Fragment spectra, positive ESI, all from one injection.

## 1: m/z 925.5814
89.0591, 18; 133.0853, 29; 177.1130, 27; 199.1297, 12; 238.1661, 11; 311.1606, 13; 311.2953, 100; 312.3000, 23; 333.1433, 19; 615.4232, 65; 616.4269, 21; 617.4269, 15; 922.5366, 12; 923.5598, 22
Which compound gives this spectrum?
Low-mass fragments fit 89.0591 C4H9O2+. Commonly read as 89.0591 (polyethylene glycol unit), though other structures fit. Elutes at 7.1 min.

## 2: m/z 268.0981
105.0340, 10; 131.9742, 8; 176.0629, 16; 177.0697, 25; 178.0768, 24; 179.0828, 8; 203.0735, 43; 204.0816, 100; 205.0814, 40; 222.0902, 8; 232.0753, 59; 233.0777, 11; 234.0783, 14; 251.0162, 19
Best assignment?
Likely calcium adduct ion: CaC12H20O4+. Elutes at 7.2 min.

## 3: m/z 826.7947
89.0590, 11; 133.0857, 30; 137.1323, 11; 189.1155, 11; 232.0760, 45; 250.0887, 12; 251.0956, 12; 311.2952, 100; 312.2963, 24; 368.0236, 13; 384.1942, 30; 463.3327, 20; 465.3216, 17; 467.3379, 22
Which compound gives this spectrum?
Low-mass fragments fit 137.1323 C10H17+, 89.0590 C4H9O2+. Elutes at 7.2 min.

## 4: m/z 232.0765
105.0336, 8 C7H5O+; 151.0544, 9 C12H7+ (C4H3NO lost); 169.0644, 8; 176.0631, 57 C14H8+•; 177.0698, 42 C14H9+ (C2HNO lost); 178.0720, 9; 179.0645, 4; 181.0644, 7; 201.0549, 4; 202.0629, 4; 203.0730, 100 C15H9N+•; 204.0795, 50; 205.0833, 12; 232.0763, 17 C16H10NO+ (precursor)
Identity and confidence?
Tentative composition C16H10NO+. Possibly formed in the source. Elutes at 7.2 min.

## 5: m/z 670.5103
89.0607, 24 C4H9O2+; 92.0567, 9; 133.0861, 40 C6H13O3+; 137.1328, 10 C10H17+; 177.1114, 14 C8H17O4+; 184.0738, 12 C9H12O4+•; 247.1640, 10; 283.2630, 100 C18H35O2+; 284.2660, 19; 311.2949, 73 C20H39O2+; 312.2950, 13; 333.1921, 9 C16H29O7+; 457.3257, 9; 477.3359, 9
Annotation?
Tentative composition C34H72NO11+. Elutes at 7.5 min.

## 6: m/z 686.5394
89.0588, 7 C4H9O2+; 97.1015, 6 C7H13+; 133.0844, 25; 163.1487, 6 C12H19+; 171.1153, 7; 177.1121, 12 C8H17O4+; 245.1341, 10 C19H17+; 311.2947, 100 C20H39O2+; 312.2997, 14; 339.3259, 7 C22H43O2+; 355.3302, 6; 371.2359, 7; 421.2394, 6; 684.4465, 7
What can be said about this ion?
Tentative composition C35H76NO11+. This scan alone may not settle the call. Elutes at 7.5 min.
Ranked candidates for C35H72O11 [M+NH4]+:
- CCCCCCCCCCCCCCCOCCOCCOCCOCCOCCOCCOCCOCCOCCOCCO: 13%
- other: 87%

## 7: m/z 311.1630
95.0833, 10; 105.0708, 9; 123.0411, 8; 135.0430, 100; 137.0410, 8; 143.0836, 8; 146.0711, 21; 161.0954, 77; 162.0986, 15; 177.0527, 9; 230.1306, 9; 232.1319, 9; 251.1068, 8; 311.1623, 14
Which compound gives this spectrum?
Ion formula C20H23O3+; adduct and structure open. This scan alone may not settle the call. Elutes at 7.9 min.

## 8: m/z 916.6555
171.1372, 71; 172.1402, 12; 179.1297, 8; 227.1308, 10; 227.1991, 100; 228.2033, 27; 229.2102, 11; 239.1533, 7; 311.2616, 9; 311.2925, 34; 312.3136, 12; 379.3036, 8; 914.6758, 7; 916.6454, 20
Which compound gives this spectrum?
Ion formula C46H94NO16+; adduct and structure open. This scan alone may not settle the call. Elutes at 7.9 min.

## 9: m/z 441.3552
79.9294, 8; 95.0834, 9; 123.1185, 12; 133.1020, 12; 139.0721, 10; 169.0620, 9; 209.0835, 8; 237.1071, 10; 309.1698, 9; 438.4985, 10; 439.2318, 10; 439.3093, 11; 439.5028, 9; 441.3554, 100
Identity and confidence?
Tentative composition C24H50NaO5+. This ion alone may not settle the call. Elutes at 7.9 min.

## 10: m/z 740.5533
109.1052, 3; 133.0903, 3; 171.1385, 77 C10H19O2+; 172.1408, 5; 215.1475, 2; 227.2014, 100 C14H27O2+; 228.2048, 12; 271.2272, 3; 283.2592, 3; 311.2961, 18 C20H39O2+; 312.2991, 4; 469.2498, 2; 737.4756, 3; 740.5491, 8 C38H78NO12+ (precursor)
Annotation?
C38H78NO12+; most likely C38H74O12 as [M+NH4]+. No structure assigned. Elutes at 8.0 min.
Ranked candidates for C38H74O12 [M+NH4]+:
- CCCCCCCCCCCC(=O)OCCOCCOCCOCCOCCOCCOCCOCCOCCOC(=O)CCCCCCC: 51%
- CCCCCCCCCCCC(=O)OCCOCCOCCOCCOCCOCCOCCOCCOCCOC(=O)C(CC)CCCC: 4%
- other: 45%

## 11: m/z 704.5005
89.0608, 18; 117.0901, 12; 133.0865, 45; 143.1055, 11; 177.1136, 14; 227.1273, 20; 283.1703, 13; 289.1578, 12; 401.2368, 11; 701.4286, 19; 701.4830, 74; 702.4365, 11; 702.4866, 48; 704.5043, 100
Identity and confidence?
Tentative composition C36H72NaO11+. The selected precursor is its M+1 isotope peak. Elutes at 8.0 min.

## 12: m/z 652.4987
125.0970, 3; 171.1378, 62 C10H19O2+; 172.1425, 6; 181.0878, 4; 184.0733, 4; 201.1511, 3; 211.0934, 3; 223.0987, 6; 227.2002, 100 C14H27O2+; 228.2052, 10; 283.2633, 3; 649.4260, 8; 650.4363, 4; 652.4957, 5 C34H70NO10+ (precursor)
Identity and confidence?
Tentatively CCCCCCCCCCCC(=O)OCCOCCOCCOCCOCCOCCOCCOC(=O)CCCCCCC or a related isomer (C34H66O10, [M+NH4]+). Likely class: Fatty Acyls. Elutes at 8.1 min.
Ranked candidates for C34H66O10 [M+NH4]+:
- CCCCCCCCCCCC(=O)OCCOCCOCCOCCOCCOCCOCCOC(=O)CCCCCCC: 64%
- other: 36%

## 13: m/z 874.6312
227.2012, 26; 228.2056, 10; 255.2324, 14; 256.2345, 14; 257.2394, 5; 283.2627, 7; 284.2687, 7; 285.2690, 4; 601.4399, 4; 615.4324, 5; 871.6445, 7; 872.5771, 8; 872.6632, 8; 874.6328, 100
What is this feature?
Unassigned. Elutes at 9.2 min.

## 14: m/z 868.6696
171.1382, 28 C10H19O2+; 172.1438, 9; 199.1685, 74 C12H23O2+; 200.1715, 12; 227.2004, 87 C14H27O2+; 228.2032, 15; 255.2311, 100 C16H31O2+; 256.2362, 14; 283.2631, 78 C18H35O2+; 284.2659, 9; 307.2656, 7; 311.2946, 24 C20H39O2+; 312.2950, 9; 868.6720, 28 C46H94NO13+ (precursor)
Best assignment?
C46H94NO13+; most likely C46H90O13 as [M+NH4]+. No structure assigned. Likely class: Glycerolipids. This scan alone may not settle the call. Elutes at 9.2 min.
Ranked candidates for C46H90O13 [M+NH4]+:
- CCCCCCCCCCCCCC(=O)OCCOCCOCCOCCOCCOCCOCCOCCOCCOCCOC(=O)CCCCCCCCCCC (in silico): 18%
- other: 82%

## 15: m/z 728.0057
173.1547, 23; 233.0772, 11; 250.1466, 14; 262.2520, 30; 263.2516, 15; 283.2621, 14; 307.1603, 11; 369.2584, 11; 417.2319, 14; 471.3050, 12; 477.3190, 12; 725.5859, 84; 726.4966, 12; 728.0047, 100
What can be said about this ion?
Low-mass fragments fit 173.1547 C10H21O2+. Elutes at 9.2 min.

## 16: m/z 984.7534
133.0860, 4; 199.1699, 9 C12H23O2+; 227.2007, 99 C14H27O2+; 228.2035, 11; 253.2129, 3; 255.2316, 40 C16H31O2+; 256.2361, 8; 281.2504, 3; 283.2145, 4; 283.2632, 100 C18H35O2+; 284.2661, 26; 285.2684, 5; 311.2941, 12 C20H39O2+; 984.7513, 22 C52H106NO15+ (precursor)
What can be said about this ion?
Tentatively CCCCCCCCCCCCCCCC(=O)OCCOCCOCCOCCOCCOCCOCCOCCOCCOCCOCCOCCOC(=O)CCCCCCCCCCC or a related isomer (C52H102O15, [M+NH4]+). Likely class: Glycerolipids. Elutes at 9.5 min.
Ranked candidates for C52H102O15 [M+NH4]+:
- CCCCCCCCCCCCCCCC(=O)OCCOCCOCCOCCOCCOCCOCCOCCOCCOCCOCCOCCOC(=O)CCCCCCCCCCC: 66%
- other: 34%

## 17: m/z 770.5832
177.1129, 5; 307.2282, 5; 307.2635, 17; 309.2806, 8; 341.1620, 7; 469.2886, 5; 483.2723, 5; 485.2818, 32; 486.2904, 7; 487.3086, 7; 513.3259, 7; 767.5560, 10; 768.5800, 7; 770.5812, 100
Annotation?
Unassigned. Elutes at 9.7 min.

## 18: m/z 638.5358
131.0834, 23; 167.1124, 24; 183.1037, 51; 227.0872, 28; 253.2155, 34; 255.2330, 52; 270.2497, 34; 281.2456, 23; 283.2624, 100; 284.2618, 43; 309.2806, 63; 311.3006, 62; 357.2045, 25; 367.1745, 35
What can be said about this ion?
Tentative composition C38H72NO6+. Elutes at 9.7 min.

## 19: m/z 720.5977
153.0915, 5 C9H13O2+; 161.0980, 4; 199.1716, 5; 227.2006, 100 C14H27O2+; 228.2032, 11; 255.2324, 47 C16H31O2+; 256.2375, 6; 281.2460, 4 C18H33O2+; 283.2636, 93 C18H35O2+; 284.2669, 16; 311.2964, 7 C20H39O2+; 312.2968, 5; 717.5563, 15; 718.5658, 8
Identity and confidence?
[M+NH4]+ of C40H78O9; probably CCCCCCCCCCCCCCCC(=O)OCCOCCOCCOCCOCCOCCOC(=O)CCCCCCCCCCC or a near isomer. Elutes at 9.8 min.

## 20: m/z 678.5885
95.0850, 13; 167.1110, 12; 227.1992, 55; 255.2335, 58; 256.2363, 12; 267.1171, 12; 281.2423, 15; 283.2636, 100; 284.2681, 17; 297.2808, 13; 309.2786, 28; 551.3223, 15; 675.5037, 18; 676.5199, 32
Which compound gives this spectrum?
Low-mass fragments fit 95.0850 C7H11+. Elutes at 9.8 min.

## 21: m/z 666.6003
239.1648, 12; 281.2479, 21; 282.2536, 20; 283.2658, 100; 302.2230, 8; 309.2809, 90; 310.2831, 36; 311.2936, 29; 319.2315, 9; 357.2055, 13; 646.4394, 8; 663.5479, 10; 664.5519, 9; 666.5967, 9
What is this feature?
Tentative composition C41H80NO5+. Elutes at 9.8 min.

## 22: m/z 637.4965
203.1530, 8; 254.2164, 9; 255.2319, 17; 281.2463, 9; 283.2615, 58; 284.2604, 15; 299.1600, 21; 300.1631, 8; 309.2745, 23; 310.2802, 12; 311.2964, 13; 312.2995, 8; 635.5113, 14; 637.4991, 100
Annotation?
Not annotated. Elutes at 9.9 min.

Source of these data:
Source: Homo sapiens
Acquired on: maXis
Preparation in this study: Skin sampled with 50% ethanol-soaked cotton swabs, extracted with 100% methanol, internal standards sulfamethizole and sulfachloropyridazine; reverse-phase C18 LC-MS, ESI positive, maXis Impact HD.
Side: Left
Clinical group: transplant recipients, chronic illness
Time: lab visit
Treatment: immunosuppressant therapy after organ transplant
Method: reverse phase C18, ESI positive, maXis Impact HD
Material: hand skin swab
Extract: methanol 100%
Project: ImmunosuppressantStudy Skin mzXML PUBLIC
